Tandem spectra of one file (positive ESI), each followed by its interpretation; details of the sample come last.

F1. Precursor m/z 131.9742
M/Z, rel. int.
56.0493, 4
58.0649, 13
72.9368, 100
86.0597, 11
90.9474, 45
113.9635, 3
Likely inorganic or metal-containing ion. Estimated probability 0.80. tR 96 s.

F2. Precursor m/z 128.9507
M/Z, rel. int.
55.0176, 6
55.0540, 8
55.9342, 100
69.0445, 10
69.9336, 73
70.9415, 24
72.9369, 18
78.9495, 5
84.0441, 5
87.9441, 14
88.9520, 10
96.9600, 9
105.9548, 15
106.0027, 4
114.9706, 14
Likely inorganic or metal-containing ion. Estimated probability 0.80. tR 92 s.

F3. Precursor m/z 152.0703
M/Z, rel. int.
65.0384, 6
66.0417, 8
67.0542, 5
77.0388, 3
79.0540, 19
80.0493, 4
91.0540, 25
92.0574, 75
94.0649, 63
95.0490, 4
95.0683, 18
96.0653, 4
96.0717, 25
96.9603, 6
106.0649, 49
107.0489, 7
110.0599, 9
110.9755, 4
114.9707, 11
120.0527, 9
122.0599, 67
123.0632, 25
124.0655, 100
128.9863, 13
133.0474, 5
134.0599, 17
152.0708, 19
Tentative composition C8H10NO2+. tR 83 s.

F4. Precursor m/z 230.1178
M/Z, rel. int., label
68.0496, 64, C4H6N+ loss of C10H10O2
78.0340, 5, C5H4N+ loss of C9H12O2
96.0447, 46, C5H6NO+ loss of C9H10O
98.0603, 24, C5H8NO+ loss of C9H8O
105.0702, 6, C8H9+ loss of C6H7NO2
118.0414, 5, 
121.0655, 16, C8H9O+ loss of C6H7NO
133.0655, 45, C9H9O+ loss of C5H7NO
151.9167, 4, 
161.0606, 100, 
196.9106, 4, 
C14H16NO2+; most likely C14H15NO2 as [M+H]+. No structure assigned. Estimated probability 0.98. tR 136 s.
Chance of each structure for C14H15NO2 [M+H]+: COc1ccc(C=CC(=O)N2CC=CC2)cc1 (in silico) (10%) | other (90%)

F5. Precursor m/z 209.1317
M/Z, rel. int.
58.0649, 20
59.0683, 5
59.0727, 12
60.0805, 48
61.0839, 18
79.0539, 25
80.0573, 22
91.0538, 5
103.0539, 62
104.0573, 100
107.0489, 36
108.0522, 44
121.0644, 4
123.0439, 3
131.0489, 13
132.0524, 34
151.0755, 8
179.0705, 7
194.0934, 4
Small ions: 103.0539 C8H7+, 91.0538 C7H7+, 79.0539 C6H7+, 60.0805 C3H10N+, 58.0649 C3H8N+. Ranked ion formulas (unconfirmed): C8H21N2O2S+ 0.37. tR 147 s.

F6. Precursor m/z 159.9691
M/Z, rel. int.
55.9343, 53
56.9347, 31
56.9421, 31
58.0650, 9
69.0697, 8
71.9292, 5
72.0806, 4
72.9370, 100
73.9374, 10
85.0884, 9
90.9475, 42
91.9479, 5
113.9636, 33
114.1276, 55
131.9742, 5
Likely inorganic or metal-containing ion. Estimated probability 0.80. tR 89 s.

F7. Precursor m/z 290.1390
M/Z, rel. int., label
69.0696, 12, C5H9+
84.0806, 8, C5H10N+
112.0753, 18, C6H10NO+ loss of C10H10O3
147.0439, 5, C9H7O2+ loss of C7H13NO2
161.0600, 7, C10H9O2+ loss of C6H11NO2
175.0394, 10, C10H7O3+ loss of C6H13NO
190.0260, 33, C10H6O4+•
205.0496, 100, C11H9O4+ loss of C5H11N
[M+H]+ of C16H19NO4; a weak lead is COc1cc2c(cc1C=CC(=O)N1CCCCC1)OCO2 or something close to it. Estimated probability 0.52. tR 85 s.
Chance of each structure for C16H19NO4 [M+H]+: COc1cc2c(cc1C=CC(=O)N1CCCCC1)OCO2 (40%) | COc1cc(C=CC(=O)N2CCCCC2)cc2c1OCO2 (4%) | other (56%)

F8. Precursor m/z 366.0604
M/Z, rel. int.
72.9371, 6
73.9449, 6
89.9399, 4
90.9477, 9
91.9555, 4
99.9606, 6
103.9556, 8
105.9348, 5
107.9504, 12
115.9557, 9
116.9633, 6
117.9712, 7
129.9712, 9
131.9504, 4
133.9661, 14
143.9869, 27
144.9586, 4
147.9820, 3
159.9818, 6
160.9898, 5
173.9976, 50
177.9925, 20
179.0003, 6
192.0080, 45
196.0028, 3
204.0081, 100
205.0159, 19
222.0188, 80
Probably not a sample metabolite as such: iron adduct ion, FeC12H22O9+. Estimated probability 0.87. tR 79 s.

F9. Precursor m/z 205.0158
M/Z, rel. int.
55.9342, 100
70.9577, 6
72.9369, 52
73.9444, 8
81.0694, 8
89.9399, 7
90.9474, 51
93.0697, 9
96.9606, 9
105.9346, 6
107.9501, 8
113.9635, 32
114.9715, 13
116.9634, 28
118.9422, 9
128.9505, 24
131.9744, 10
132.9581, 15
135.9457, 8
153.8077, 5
Likely inorganic or metal-containing ion. Estimated probability 0.80. tR 80 s.

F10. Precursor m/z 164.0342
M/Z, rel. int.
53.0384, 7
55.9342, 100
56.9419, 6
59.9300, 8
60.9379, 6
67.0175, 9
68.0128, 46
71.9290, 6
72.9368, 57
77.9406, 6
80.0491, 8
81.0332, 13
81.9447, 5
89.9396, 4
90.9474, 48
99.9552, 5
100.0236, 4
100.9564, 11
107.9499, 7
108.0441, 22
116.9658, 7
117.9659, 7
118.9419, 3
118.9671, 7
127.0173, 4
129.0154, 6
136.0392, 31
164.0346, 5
The ion is C8H6NO3+. Some main peaks are unassigned, so the spectrum may be mixed. tR 105 s.

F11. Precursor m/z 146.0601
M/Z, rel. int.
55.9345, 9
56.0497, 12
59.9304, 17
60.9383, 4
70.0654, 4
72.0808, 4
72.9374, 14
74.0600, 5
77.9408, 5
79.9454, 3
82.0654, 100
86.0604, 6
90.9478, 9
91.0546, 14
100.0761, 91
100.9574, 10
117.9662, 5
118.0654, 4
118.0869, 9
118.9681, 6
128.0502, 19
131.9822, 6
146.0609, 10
The ion is C9H8NO+. tR 117 s.

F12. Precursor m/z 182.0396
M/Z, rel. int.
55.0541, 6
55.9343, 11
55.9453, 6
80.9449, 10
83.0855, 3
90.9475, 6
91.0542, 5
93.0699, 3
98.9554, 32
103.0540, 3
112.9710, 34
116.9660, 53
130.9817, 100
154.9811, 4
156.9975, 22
Likely inorganic or metal-containing ion. Estimated probability 0.65. tR 81 s.

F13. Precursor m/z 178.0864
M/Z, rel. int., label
55.9342, 31, 
56.9346, 9, 
56.9422, 2, 
58.0651, 2, C3H8N+ loss of C7H4O2
68.0492, 6, C4H6N+ loss of C6H6O2
72.0219, 2, 
72.9368, 14, 
72.9607, 3, 
79.0538, 5, C6H7+ loss of C4H5NO2
81.0693, 2, C6H9+ loss of C4H3NO2
88.0212, 2, 
90.9474, 13, 
91.0538, 9, C7H7+ loss of C3H5NO2
109.0643, 8, C7H9O+ loss of C3H3NO
115.0542, 3, C9H7+ loss of CH5NO2
119.0490, 3, C8H7O+ loss of C2H5NO
131.9741, 3, 
132.0801, 2, C9H10N+ loss of CH2O2
135.0439, 16, C8H7O2+ loss of C2H5N
137.0595, 12, C8H9O2+ loss of C2H3N
143.0487, 3, C10H7O+ loss of H2O + NH3
150.0912, 9, C9H12NO+ loss of CO
161.0597, 3, C10H9O2+ loss of NH3
162.0548, 2, C9H8NO2+ loss of CH4
163.0628, 12, C9H9NO2+•
174.8514, 2, 
178.0864, 100, C10H12NO2+ (precursor)
The ion is C10H12NO2+. Estimated probability 0.98. tR 81 s.

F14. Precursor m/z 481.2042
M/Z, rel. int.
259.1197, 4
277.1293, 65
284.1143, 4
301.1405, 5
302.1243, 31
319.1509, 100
Neutral losses: C6H10O5 to 319.1509. tR 150 s.

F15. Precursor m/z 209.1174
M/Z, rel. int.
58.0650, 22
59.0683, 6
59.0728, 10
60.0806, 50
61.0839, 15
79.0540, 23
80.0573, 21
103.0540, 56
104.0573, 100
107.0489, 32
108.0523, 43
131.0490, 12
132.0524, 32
C12H17O3+; most likely C12H16O3 as [M+H]+. No structure assigned. Some main peaks are unassigned, so the spectrum may be mixed. tR 145 s.

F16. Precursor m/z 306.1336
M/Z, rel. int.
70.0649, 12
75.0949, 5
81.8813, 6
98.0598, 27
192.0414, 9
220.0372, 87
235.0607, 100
The ion is C16H20NO5+. tR 117 s.

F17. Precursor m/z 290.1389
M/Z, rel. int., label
60.0536, 4, 
69.0696, 14, C5H9+
84.0803, 11, C5H10N+
112.0755, 24, C6H10NO+ loss of C10H10O3
141.1143, 4, 
147.0452, 5, 
161.0594, 14, C10H9O2+ loss of C6H11NO2
175.0394, 9, C10H7O3+ loss of C6H13NO
190.0260, 36, C10H6O4+•
205.0497, 100, C11H9O4+ loss of C5H11N
[M+H]+ of C16H19NO4; a weak lead is COc1cc2c(cc1C=CC(=O)N1CCCCC1)OCO2 or something close to it. Estimated probability 0.52. tR 125 s.
Chance of each structure for C16H19NO4 [M+H]+: COc1cc2c(cc1C=CC(=O)N1CCCCC1)OCO2 (40%) | COc1cc(C=CC(=O)N2CCCCC2)cc2c1OCO2 (4%) | other (56%)

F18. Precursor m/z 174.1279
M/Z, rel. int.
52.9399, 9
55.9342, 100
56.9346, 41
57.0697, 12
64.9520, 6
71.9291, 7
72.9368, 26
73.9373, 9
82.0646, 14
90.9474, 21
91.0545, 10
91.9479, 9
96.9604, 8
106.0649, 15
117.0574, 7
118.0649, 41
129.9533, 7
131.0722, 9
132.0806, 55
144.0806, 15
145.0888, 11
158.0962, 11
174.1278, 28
C12H16N+; most likely C12H15N as [M+H]+. No structure assigned. tR 150 s.

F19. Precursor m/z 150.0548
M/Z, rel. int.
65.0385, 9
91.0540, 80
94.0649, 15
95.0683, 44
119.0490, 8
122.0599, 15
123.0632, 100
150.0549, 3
The ion is C8H8NO2+. Some main peaks are unassigned, so the spectrum may be mixed. tR 84 s.

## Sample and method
Organism: Piper
MS platform: Orbitrap ID-X
Study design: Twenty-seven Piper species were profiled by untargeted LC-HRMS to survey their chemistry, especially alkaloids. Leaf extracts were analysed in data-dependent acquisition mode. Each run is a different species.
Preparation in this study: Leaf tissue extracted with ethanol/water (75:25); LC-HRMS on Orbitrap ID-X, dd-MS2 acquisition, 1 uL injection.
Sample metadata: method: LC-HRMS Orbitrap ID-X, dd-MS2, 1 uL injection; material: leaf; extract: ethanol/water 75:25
Dataset: Piper Plants LC-HRMS Screening
